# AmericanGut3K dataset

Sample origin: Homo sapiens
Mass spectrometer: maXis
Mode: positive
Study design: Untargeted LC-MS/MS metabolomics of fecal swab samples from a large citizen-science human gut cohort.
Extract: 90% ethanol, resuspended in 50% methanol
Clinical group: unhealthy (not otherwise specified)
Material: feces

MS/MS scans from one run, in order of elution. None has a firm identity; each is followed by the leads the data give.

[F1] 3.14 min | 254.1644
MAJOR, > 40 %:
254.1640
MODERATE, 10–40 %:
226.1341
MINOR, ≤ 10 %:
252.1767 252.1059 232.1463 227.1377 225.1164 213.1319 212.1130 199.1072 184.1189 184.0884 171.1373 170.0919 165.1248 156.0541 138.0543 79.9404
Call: Tentative composition C16H20N3+.

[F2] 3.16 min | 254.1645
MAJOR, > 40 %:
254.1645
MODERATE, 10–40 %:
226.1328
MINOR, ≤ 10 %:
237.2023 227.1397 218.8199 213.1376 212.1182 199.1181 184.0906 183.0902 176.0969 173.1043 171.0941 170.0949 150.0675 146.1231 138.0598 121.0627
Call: C16H20N3+; most likely C16H19N3 as [M+H]+. No structure assigned. (p = 0.86).
Peak formulas, by exact mass: 170.0949: C12H12N+ (loss of C4H8N2); 183.0902: C12H11N2+ (loss of C4H9N); 213.1376: C14H17N2+ (loss of C2H3N); 226.1328: C14H16N3+ (loss of C2H4); 254.1645: precursor

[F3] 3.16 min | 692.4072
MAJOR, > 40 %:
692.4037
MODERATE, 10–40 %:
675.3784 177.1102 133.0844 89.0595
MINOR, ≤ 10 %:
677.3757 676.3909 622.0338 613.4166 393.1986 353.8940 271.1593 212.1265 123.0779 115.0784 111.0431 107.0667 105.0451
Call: C30H62NO16+; most likely C30H58O16 as [M+NH4]+. No structure assigned. A better scan would help confirm this. (p = 0.85).
Peak formulas, by exact mass: 89.0595: C4H9O2+; 111.0431: C6H7O2+; 133.0844: C6H13O3+; 212.1265: C11H18NO3+; 675.3784: C30H59O16+ (loss of NH3); 692.4037: precursor
Possible structures for C30H58O16 [M+NH4]+ (probability): OCCOCCOCCOCCOCCOCCOC1COC2C(OCCOCCOCCOCCOCCOCCO)COC12 (in silico): 0.07; O=C(O)CCCCC(=O)OCCOCCOCCOCCOCCOCCOCCOCCOCCOCCOCCOCCO: 0.03; O=C(CCCCC(=O)OCCOCCOCCOCCOCCOCCO)OCCOCCOCCOCCOCCOCCO (in silico): 0.03; none of these: 0.87

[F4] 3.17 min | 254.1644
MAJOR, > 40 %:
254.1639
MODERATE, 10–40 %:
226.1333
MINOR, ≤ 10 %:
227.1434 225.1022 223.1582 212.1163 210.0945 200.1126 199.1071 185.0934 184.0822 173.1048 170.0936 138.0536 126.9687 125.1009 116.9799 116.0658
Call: C16H20N3+; most likely C16H19N3 as [M+H]+. No structure assigned. (p = 0.84).
Peak formulas, by exact mass: 212.1163: C13H14N3+ (loss of C3H6); 226.1333: C14H16N3+ (loss of C2H4); 254.1639: precursor

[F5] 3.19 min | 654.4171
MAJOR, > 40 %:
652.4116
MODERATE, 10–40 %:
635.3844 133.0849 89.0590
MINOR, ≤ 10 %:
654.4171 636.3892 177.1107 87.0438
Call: Likely HO-PEG14-OH, OCCOCCOCCOCCOCCOCCOCCOCCOCCOCCOCCOCCOCCOCCO (C28H58O15, [M+NH4]+). The selected precursor is its M+2 isotope peak. (p = 0.74)

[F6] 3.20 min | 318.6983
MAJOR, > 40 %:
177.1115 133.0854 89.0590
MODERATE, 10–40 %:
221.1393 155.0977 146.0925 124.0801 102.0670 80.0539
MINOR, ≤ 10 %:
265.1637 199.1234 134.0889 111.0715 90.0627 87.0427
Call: Small ions: 89.0590 C4H9O2+, 87.0427 C4H7O2+. Commonly read as 89.0590 (polyethylene glycol unit), though other structures fit.

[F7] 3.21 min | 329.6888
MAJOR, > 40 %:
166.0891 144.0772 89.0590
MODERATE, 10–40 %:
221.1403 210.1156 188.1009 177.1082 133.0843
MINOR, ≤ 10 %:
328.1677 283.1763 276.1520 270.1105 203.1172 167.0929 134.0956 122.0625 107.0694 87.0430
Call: Small ions: 107.0694 C4H11O3+, 89.0590 C4H9O2+, 87.0430 C4H7O2+. Commonly read as 89.0590 (polyethylene glycol unit), though other structures fit.

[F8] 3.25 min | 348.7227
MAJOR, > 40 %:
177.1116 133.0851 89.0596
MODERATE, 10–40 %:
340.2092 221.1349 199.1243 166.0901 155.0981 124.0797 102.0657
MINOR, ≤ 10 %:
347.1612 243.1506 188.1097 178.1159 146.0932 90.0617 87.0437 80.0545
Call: Small ions: 133.0851 C6H13O3+, 89.0596 C4H9O2+, 87.0437 C4H7O2+. Commonly read as 133.0851 (polyethylene glycol unit), 89.0596 (polyethylene glycol unit), though other structures fit.

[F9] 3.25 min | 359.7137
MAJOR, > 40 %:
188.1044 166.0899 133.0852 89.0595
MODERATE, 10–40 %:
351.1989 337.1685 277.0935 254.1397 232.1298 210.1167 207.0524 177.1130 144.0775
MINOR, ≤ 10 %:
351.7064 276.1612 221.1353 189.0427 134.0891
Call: Small ions: 133.0852 C6H13O3+, 89.0595 C4H9O2+. Commonly read as 133.0852 (polyethylene glycol unit), 89.0595 (polyethylene glycol unit), though other structures fit.

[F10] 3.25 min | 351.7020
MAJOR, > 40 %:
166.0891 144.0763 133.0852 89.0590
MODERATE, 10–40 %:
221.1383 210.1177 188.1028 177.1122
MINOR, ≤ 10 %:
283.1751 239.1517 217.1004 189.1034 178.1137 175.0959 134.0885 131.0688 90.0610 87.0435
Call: Small ions: 133.0852 C6H13O3+, 89.0590 C4H9O2+. Commonly read as 133.0852 (polyethylene glycol unit), 89.0590 (polyethylene glycol unit), though other structures fit.

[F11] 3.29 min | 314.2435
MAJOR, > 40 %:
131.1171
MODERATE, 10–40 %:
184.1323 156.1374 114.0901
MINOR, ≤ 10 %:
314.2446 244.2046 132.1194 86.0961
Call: C16H32N3O3+; most likely C16H31N3O3 as [M+H]+. No structure assigned. (p = 0.78).
Peak formulas, by exact mass: 86.0961: C5H12N+; 114.0901: C6H12NO+; 131.1171: C6H15N2O+; 156.1374: C9H18NO+; 184.1323: C10H18NO2+; 314.2446: precursor

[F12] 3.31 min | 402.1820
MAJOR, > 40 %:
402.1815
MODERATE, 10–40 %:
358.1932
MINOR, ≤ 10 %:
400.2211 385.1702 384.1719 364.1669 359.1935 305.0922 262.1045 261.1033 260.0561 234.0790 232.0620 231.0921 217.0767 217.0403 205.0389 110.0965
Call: Tentatively moxifloxacin, COc1c(N2CC3CCCNC3C2)c(F)cc2c(=O)c(C(=O)O)cn(C3CC3)c12 (C21H24FN3O4, [M+H]+).

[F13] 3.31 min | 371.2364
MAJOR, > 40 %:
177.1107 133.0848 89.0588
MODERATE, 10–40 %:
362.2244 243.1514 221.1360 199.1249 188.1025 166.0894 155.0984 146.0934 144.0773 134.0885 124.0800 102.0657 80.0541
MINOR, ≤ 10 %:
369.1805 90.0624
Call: Small ions: 89.0588 C4H9O2+. Commonly read as 89.0588 (polyethylene glycol unit), though other structures fit.

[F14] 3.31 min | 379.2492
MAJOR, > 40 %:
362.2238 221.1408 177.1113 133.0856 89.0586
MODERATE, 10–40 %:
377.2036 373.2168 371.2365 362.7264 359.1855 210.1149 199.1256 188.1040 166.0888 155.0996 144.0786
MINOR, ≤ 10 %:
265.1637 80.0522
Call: Tentative composition C22H35O5+. A better scan would help confirm this.

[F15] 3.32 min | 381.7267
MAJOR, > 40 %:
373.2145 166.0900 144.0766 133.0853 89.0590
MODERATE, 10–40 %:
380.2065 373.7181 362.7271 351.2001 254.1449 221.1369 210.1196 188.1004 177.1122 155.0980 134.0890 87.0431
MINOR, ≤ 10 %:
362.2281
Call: Small ions: 133.0853 C6H13O3+, 89.0590 C4H9O2+, 87.0431 C4H7O2+. Commonly read as 133.0853 (polyethylene glycol unit), 89.0590 (polyethylene glycol unit), though other structures fit.

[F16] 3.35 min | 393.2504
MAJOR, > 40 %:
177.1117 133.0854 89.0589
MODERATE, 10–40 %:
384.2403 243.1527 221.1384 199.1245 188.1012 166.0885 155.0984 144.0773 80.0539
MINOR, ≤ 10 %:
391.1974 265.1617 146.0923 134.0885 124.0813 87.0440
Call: Small ions: 133.0854 C6H13O3+, 89.0589 C4H9O2+, 87.0440 C4H7O2+. Commonly read as 133.0854 (polyethylene glycol unit), 89.0589 (polyethylene glycol unit), though other structures fit.

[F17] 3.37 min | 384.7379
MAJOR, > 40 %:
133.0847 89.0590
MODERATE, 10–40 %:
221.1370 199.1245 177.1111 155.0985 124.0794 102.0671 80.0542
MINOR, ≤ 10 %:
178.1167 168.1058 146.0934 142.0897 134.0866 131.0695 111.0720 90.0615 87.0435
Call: Small ions: 131.0695 C6H11O3+, 89.0590 C4H9O2+, 87.0435 C4H7O2+. Commonly read as 89.0590 (polyethylene glycol unit), though other structures fit.

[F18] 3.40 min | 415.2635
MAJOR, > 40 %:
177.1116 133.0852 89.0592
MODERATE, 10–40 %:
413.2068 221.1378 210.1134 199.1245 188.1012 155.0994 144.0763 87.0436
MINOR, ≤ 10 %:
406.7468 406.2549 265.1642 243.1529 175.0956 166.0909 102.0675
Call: Small ions: 133.0852 C6H13O3+, 89.0592 C4H9O2+, 87.0436 C4H7O2+. Commonly read as 133.0852 (polyethylene glycol unit), 89.0592 (polyethylene glycol unit), though other structures fit.

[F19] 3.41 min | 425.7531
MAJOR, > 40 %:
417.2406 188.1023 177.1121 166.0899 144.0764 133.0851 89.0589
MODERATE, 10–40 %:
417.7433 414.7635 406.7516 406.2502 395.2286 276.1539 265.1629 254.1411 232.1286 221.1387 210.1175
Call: Small ions: 133.0851 C6H13O3+, 89.0589 C4H9O2+. Commonly read as 133.0851 (polyethylene glycol unit), 89.0589 (polyethylene glycol unit), though other structures fit.

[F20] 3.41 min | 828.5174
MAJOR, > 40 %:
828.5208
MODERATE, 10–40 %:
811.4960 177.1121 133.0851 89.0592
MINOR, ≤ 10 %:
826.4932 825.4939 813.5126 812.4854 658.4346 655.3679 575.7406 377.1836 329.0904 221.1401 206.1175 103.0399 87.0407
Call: Small ions: 133.0851 C6H13O3+, 89.0592 C4H9O2+. Commonly read as 133.0851 (polyethylene glycol unit), 89.0592 (polyethylene glycol unit), though other structures fit.

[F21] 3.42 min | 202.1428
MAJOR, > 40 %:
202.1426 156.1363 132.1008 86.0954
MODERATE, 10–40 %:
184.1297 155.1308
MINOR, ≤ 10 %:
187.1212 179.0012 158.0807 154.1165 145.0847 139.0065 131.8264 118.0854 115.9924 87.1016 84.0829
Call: C10H20NO3+; most likely C10H19NO3 as [M+H]+. No structure assigned. A better scan would help confirm this. (p = 0.75).
Peak formulas, by exact mass: 86.0954: C5H12N+; 118.0854: C5H12NO2+ (loss of C5H8O); 132.1008: C6H14NO2+ (loss of C4H6O); 156.1363: C9H18NO+ (loss of CH2O2); 158.0807: C7H12NO3+ (loss of C3H8); 202.1426: precursor

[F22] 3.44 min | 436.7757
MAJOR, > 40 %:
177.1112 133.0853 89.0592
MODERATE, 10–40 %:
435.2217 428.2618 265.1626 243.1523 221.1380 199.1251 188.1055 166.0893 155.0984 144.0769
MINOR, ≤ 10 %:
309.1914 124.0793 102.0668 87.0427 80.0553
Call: Small ions: 133.0853 C6H13O3+, 89.0592 C4H9O2+, 87.0427 C4H7O2+. Commonly read as 133.0853 (polyethylene glycol unit), 89.0592 (polyethylene glycol unit), though other structures fit.

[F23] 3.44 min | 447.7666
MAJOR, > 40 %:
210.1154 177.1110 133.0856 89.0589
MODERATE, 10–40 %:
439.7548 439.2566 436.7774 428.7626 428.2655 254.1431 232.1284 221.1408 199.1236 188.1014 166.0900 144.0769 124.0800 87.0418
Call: Small ions: 133.0856 C6H13O3+, 89.0589 C4H9O2+. Commonly read as 133.0856 (polyethylene glycol unit), 89.0589 (polyethylene glycol unit), though other structures fit.

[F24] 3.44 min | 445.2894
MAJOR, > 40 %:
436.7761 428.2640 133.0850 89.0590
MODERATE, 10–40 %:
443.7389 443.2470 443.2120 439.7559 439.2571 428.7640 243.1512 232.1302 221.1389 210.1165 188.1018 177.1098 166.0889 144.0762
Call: Small ions: 89.0590 C4H9O2+. Commonly read as 89.0590 (polyethylene glycol unit), though other structures fit.

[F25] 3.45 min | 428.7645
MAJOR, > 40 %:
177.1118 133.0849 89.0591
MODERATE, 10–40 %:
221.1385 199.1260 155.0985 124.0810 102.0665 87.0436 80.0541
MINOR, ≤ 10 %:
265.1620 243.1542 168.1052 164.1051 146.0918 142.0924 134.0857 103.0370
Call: Small ions: 89.0591 C4H9O2+, 87.0436 C4H7O2+. Commonly read as 89.0591 (polyethylene glycol unit), though other structures fit.
